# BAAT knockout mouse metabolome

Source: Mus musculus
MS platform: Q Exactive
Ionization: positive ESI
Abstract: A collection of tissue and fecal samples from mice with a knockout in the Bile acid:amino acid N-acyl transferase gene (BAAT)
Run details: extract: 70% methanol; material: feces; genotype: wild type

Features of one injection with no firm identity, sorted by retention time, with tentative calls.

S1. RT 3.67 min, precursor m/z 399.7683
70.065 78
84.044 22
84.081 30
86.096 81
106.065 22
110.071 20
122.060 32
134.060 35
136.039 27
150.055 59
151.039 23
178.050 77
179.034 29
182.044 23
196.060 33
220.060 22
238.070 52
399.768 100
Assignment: Low-mass fragments fit 122.060 C7H8NO+, 110.071 C5H8N3+, 106.065 C7H8N+, 86.096 C5H12N+, 84.081 C5H10N+, 84.044 C4H6NO+, 70.065 C4H8N+. Commonly read as 110.071 (histidine immonium), 86.096 (leucine or isoleucine immonium), 84.081 (lysine or pipecolate immonium), though other structures fit.

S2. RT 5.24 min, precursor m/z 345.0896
67.054 2
69.070 3
79.054 2
81.070 3
82.065 6 C5H8N+
91.054 2
93.070 2
107.085 2
166.065 3
182.060 12 C12H8NO+
194.060 7 C13H8NO+
228.047 100 C13H10NOS+
256.043 7 C14H10NO2S+ loss of C3H7NO2
274.053 14 C14H12NO3S+ loss of C3H5NO
308.258 7
309.261 3
327.077 2
345.090 21 C17H17N2O4S+ (precursor)
Assignment: Likely formula C17H16N2O4S ([M+H]+, ion C17H17N2O4S+). (p = 0.80)

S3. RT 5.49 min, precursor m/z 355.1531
67.054 13 C5H7+
81.070 25 C6H9+
93.070 19 C7H9+
95.085 23 C7H11+
105.070 24 C8H9+
107.085 23 C8H11+
119.085 23 C9H11+
121.101 15 C9H13+
131.085 14 C10H11+
133.101 19 C10H13+
145.101 21 C11H13+
147.117 16 C11H15+
159.117 24 C12H15+
179.034 100 C9H7O4+
197.044 16 C9H9O5+
213.163 14
299.091 21 C17H15O5+ loss of C4H8
355.154 27 C21H23O5+ (precursor)
Assignment: Best ion formula, uncertain: C21H23O5+. (p = 0.74)

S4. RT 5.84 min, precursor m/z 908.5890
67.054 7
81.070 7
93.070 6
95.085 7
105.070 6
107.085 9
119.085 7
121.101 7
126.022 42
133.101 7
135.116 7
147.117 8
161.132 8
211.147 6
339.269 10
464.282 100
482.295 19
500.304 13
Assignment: Low-mass fragments fit 161.132 C12H17+, 147.117 C11H15+, 135.116 C10H15+, 133.101 C10H13+, 121.101 C9H13+, 119.085 C9H11+, 107.085 C8H11+, 105.070 C8H9+, 95.085 C7H11+, 93.070 C7H9+, 81.070 C6H9+, 67.054 C5H7+.

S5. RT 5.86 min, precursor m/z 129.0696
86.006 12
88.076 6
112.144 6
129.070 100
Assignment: Best ion formula, uncertain: C10H9+.
